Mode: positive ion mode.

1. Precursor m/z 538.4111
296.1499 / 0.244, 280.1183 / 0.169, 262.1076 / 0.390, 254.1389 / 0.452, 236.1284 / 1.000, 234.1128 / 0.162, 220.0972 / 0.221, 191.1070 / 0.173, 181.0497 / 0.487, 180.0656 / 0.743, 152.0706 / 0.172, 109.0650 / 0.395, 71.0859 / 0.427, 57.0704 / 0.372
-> Peaks explained: 236.1284 C13H18NO3+, 180.0656 C9H10NO3+. Best ion formula, uncertain: C31H56NO6+. (p = 0.59). tR 415 s.

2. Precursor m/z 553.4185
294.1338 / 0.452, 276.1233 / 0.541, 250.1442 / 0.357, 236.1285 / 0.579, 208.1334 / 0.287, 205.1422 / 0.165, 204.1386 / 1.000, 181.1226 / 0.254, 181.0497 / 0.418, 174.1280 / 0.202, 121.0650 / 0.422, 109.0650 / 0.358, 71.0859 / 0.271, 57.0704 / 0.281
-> Fragments with one fitting formula: 174.1280 C12H16N+, 121.0650 C8H9O+, 109.0650 C7H9O+, 71.0859 C5H11+, 57.0704 C4H9+. tR 414 s.

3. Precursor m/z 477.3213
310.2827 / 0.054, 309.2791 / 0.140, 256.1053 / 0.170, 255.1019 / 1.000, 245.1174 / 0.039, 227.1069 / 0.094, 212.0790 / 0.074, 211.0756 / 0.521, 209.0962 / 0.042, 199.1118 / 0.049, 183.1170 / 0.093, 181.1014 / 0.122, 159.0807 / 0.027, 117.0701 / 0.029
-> Main product ions: 255.1019 C16H15O3+, 211.0756 C14H11O2+. Best ion formula, uncertain: C28H45O6+. (p = 0.54). tR 412 s.

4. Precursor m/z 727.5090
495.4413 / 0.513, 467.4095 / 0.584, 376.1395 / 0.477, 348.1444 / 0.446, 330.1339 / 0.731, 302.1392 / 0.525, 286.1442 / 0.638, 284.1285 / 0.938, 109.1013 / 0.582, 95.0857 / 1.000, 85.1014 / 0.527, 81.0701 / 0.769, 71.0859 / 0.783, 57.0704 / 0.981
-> Best ion formula, uncertain: C38H74NNaO8P+. The selected precursor is its M+1 isotope peak. (p = 0.52). tR 413 s.

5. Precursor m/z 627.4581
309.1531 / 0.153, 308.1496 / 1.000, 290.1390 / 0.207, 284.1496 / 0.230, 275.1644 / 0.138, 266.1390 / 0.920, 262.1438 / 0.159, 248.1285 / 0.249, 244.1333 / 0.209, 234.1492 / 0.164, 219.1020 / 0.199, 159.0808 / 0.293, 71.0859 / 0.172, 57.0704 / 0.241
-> Peaks explained: 308.1496 C16H22NO5+, 266.1390 C14H20NO4+, 159.0808 C11H11O+. Likely formula C34H59NO8 ([M+NH4]+, ion C34H63N2O8+). (p = 0.77). tR 414 s.

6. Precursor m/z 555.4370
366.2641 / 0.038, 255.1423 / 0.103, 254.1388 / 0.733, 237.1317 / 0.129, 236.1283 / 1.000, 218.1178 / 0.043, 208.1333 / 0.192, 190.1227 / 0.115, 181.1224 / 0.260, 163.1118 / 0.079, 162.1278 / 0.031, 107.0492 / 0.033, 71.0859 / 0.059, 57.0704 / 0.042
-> Assigned ions: 254.1388 C13H20NO4+, 236.1283 C13H18NO3+. Best ion formula, uncertain: C31H59N2O6+. (p = 0.57). tR 425 s.

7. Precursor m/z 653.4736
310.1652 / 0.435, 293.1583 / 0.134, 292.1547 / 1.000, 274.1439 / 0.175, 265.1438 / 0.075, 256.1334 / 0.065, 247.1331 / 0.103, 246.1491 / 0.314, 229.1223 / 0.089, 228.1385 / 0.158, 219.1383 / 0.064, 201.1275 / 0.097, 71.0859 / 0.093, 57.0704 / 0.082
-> Fragments: 310.1652 C16H24NO5+, 292.1547 C16H22NO4+, 246.1491 C15H20NO2+. Best ion formula, uncertain: C36H65N2O8+. (p = 0.70). tR 422 s.

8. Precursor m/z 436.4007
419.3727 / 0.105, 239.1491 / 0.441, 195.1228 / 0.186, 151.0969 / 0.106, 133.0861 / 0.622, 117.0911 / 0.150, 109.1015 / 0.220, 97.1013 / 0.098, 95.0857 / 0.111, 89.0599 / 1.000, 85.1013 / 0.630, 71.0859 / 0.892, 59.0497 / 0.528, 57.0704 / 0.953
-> Tentatively CCCCCCCCCCCCOCC(C)OCC(C)OCC(C)OCC(C)O or a related isomer (C24H50O5, [M+NH4]+). Likely class: Organooxygen compounds. (p = 0.54). tR 421 s.
Ranked candidates for C24H50O5 [M+NH4]+: 54% CCCCCCCCCCCCOCC(C)OCC(C)OCC(C)OCC(C)O; 21% 2-[2-[2-(2-dodecoxypropoxy)propoxy]propoxy]propan-1-ol, CCCCCCCCCCCCOC(C)COC(C)COC(C)COC(C)CO; 25% something else

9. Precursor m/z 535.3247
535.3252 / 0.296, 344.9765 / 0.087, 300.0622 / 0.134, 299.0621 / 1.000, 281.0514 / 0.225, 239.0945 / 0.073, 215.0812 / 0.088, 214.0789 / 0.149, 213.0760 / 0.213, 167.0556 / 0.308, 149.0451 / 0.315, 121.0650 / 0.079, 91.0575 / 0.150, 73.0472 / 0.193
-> Fragments with one fitting formula: 149.0451 C5H9O5+, 121.0650 C8H9O+. tR 413 s.

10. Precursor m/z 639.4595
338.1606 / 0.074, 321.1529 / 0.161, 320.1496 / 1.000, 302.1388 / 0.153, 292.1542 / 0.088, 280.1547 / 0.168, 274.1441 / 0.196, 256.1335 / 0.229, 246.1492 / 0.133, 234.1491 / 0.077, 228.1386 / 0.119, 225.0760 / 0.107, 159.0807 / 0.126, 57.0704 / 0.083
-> Fragments with one fitting formula: 57.0704 C4H9+. Ranked ion formulas (unconfirmed): C35H63N2O8+ (88% of fragment height). tR 412 s.

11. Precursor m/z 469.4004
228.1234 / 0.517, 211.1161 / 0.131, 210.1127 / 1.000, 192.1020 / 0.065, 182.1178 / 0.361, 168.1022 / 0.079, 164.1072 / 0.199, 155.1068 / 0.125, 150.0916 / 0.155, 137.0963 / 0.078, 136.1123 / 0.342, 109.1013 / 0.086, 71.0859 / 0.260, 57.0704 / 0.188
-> Best ion formula, uncertain: C27H53N2O4+. Another ion of the same compound would help confirm this. (p = 0.54). tR 424 s.

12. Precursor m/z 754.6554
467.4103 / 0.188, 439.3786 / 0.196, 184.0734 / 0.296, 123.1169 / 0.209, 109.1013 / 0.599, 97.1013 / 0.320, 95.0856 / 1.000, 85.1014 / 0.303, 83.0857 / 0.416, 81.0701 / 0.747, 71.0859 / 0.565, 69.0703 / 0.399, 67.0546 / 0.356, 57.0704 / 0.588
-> Assigned ions: 109.1013 C8H13+, 95.0856 C7H11+, 83.0857 C6H11+, 81.0701 C6H9+, 71.0859 C5H11+, 57.0704 C4H9+. Best ion formula, uncertain: C45H88NO7+. tR 424 s.

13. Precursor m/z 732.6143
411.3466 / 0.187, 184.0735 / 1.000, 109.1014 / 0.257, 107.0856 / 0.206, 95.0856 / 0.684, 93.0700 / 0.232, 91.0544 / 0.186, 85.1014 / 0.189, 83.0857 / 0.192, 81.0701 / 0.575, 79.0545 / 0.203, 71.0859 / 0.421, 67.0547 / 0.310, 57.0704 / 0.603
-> Fragments with one fitting formula: 109.1014 C8H13+, 107.0856 C8H11+, 95.0856 C7H11+, 93.0700 C7H9+, 81.0701 C6H9+, 71.0859 C5H11+, 67.0547 C5H7+, 57.0704 C4H9+. tR 419 s.

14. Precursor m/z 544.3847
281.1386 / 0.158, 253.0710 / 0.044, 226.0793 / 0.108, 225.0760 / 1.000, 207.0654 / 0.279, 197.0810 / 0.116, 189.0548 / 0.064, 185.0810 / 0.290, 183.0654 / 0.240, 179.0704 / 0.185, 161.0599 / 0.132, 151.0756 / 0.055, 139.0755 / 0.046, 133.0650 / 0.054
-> Likely formula C29H50O8 ([M+NH4]+, ion C29H54NO8+). This scan alone may not settle the call. (p = 0.86). tR 413 s.

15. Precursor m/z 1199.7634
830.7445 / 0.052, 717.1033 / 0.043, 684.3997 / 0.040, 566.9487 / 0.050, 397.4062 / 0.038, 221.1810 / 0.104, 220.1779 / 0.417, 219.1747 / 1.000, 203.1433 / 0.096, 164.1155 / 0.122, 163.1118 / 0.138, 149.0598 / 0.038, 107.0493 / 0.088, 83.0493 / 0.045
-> Fragments with one fitting formula: 163.1118 C11H15O+, 107.0493 C7H7O+. tR 425 s.

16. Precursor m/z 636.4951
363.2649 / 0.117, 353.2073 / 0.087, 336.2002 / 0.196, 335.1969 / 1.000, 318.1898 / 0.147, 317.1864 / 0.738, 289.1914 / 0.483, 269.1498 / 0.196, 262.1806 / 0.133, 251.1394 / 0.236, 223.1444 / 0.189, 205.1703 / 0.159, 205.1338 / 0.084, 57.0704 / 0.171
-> Fragments with one fitting formula: 57.0704 C4H9+. Ranked ion formulas (unconfirmed): C36H66N3O6+ (87% of fragment height). tR 426 s.

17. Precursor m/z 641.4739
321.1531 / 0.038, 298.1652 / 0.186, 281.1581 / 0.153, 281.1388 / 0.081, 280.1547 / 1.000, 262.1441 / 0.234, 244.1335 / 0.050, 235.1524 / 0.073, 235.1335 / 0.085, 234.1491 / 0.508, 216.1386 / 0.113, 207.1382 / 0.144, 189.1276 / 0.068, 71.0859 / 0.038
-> Fragments: 298.1652 C15H24NO5+, 280.1547 C15H22NO4+, 262.1441 C15H20NO3+, 234.1491 C14H20NO2+. Best ion formula, uncertain: C35H65N2O8+. (p = 0.67). tR 423 s.

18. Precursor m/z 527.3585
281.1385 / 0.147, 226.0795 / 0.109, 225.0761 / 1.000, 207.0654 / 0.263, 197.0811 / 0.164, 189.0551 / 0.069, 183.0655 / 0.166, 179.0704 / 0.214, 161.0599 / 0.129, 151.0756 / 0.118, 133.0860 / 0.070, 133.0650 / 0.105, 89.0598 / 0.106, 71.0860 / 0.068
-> Fragments with one fitting formula: 151.0756 C9H11O2+, 133.0860 C6H13O3+, 89.0598 C4H9O2+, 71.0860 C5H11+. tR 419 s.

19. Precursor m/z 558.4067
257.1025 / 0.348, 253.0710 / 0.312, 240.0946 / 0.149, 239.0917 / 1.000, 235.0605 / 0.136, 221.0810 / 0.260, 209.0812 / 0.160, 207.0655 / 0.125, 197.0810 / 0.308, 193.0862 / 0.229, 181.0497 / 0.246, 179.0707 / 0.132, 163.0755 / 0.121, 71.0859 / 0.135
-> Fragments with one fitting formula: 71.0859 C5H11+. tR 412 s.

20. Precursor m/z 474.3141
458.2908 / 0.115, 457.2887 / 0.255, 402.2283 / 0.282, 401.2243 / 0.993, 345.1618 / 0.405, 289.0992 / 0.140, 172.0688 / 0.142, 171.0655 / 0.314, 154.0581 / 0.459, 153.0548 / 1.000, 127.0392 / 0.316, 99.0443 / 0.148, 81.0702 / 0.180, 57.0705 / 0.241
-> Neutral losses: NH3 to 457.2887. Fragments with one fitting formula: 171.0655 C8H11O4+, 153.0548 C8H9O3+, 127.0392 C6H7O3+, 99.0443 C5H7O2+, 81.0702 C6H9+. tR 417 s.

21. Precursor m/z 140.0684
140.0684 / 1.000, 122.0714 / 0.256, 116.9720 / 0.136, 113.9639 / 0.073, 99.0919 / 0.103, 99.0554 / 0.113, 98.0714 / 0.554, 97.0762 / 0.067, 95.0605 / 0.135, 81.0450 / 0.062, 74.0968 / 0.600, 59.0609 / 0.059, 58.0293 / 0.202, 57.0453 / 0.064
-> Fragments with one fitting formula: 99.0554 C4H7N2O+, 98.0714 C4H8N3+, 95.0605 C5H7N2+, 81.0450 C4H5N2+, 59.0609 C2H7N2+, 58.0293 C2H4NO+. tR 411 s.

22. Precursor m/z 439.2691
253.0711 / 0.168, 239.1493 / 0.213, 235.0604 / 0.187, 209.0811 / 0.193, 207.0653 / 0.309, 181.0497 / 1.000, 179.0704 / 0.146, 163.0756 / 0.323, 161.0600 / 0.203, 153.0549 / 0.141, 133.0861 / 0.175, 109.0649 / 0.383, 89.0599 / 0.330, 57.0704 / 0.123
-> Ranked ion formulas (unconfirmed): C24H39O7+ (100% of fragment height). Top candidate: [M+H]+ of C24H38O7. Under C24H39O7+: fragments: 181.0497 C9H9O4+, 109.0649 C7H9O+. tR 414 s.

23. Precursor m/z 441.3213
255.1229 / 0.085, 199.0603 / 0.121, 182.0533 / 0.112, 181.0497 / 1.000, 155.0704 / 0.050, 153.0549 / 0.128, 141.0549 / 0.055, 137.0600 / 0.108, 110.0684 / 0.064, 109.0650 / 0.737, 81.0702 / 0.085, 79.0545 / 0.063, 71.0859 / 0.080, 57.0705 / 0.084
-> Assigned ions: 181.0497 C9H9O4+, 109.0650 C7H9O+. Best ion formula, uncertain: C25H45O6+. (p = 0.59). tR 416 s.
Ranked candidates for C25H44O6 [M+H]+: 9% 3,4-bis(2-ethylhexoxycarbonyl)cyclohexane-1-carboxylic acid, CCCCC(CC)COC(=O)C1CCC(C(=O)O)CC1C(=O)OCC(CC)CCCC; 5% 3,5-bis(2-ethylhexoxycarbonyl)cyclohexane-1-carboxylic acid, CCCCC(CC)COC(=O)C1CC(C(=O)O)CC(C(=O)OCC(CC)CCCC)C1; 5% 2,5-bis(2-ethylhexoxycarbonyl)cyclohexane-1-carboxylic acid, CCCCC(CC)COC(=O)C1CCC(C(=O)OCC(CC)CCCC)C(C(=O)O)C1; 4% CC(C)CCCCCOC(=O)C1CCC(C(=O)O)CC1C(=O)OCCCCCC(C)C; 3% 3,4-bis(octoxycarbonyl)cyclohexane-1-carboxylic acid, CCCCCCCCOC(=O)C1CCC(C(=O)O)CC1C(=O)OCCCCCCCC; 74% something else

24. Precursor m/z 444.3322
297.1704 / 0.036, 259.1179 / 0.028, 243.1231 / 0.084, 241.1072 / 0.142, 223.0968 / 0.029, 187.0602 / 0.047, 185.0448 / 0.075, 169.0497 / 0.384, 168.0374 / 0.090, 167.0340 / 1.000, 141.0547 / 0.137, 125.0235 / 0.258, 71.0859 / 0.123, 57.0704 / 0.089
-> Fragments with one fitting formula: 169.0497 C8H9O4+, 141.0547 C7H9O3+, 125.0235 C6H5O3+, 71.0859 C5H11+, 57.0704 C4H9+. tR 416 s.

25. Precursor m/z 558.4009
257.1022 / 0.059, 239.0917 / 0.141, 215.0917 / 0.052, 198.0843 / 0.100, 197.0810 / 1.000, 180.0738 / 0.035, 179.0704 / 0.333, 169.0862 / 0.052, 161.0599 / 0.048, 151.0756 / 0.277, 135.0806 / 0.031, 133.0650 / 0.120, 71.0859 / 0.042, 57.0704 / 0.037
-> Peaks explained: 197.0810 C10H13O4+, 179.0704 C10H11O3+. Likely formula C30H52O8 ([M+NH4]+, ion C30H56NO8+). (p = 0.85). tR 422 s.

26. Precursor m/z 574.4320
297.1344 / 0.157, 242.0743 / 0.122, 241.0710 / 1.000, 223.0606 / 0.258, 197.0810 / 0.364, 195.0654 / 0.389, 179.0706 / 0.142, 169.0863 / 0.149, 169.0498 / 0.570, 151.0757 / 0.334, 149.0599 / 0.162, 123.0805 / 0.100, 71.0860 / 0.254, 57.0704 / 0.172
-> Main product ions: 241.0710 C11H13O6+, 169.0498 C8H9O4+. Likely formula C31H56O8 ([M+NH4]+, ion C31H60NO8+). (p = 0.89). tR 421 s.

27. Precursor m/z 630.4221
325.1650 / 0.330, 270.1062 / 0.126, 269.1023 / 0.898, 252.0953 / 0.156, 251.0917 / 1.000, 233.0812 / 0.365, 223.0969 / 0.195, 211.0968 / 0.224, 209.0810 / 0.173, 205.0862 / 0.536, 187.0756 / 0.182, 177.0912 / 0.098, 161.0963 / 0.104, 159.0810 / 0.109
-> Unassigned. tR 411 s.

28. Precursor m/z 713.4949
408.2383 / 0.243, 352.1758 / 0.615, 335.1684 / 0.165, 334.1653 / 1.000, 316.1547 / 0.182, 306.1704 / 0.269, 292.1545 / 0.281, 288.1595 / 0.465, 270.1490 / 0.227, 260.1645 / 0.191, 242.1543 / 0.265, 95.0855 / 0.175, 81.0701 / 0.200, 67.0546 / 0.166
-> Fragments with one fitting formula: 95.0855 C7H11+, 81.0701 C6H9+, 67.0546 C5H7+. Ranked ion formulas (unconfirmed): C38H69N2O10+ (96% of fragment height). tR 417 s.

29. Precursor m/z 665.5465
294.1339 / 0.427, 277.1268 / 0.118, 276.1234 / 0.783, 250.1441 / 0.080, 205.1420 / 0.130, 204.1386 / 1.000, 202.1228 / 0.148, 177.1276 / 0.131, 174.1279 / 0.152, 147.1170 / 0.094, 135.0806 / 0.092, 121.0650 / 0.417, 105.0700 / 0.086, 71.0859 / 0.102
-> Fragments with one fitting formula: 174.1279 C12H16N+, 147.1170 C11H15+, 135.0806 C9H11O+, 121.0650 C8H9O+, 105.0700 C8H9+, 71.0859 C5H11+. Ranked ion formulas (unconfirmed): C39H73N2O6+ (88% of fragment height). tR 422 s.

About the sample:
Source: Mus musculus
Instrument: Q Exactive
Method: C18 positive mode DDA Q Exactive
Study: Maternal Infant Mouse Antibiotics
Tags: antibiotics, milk
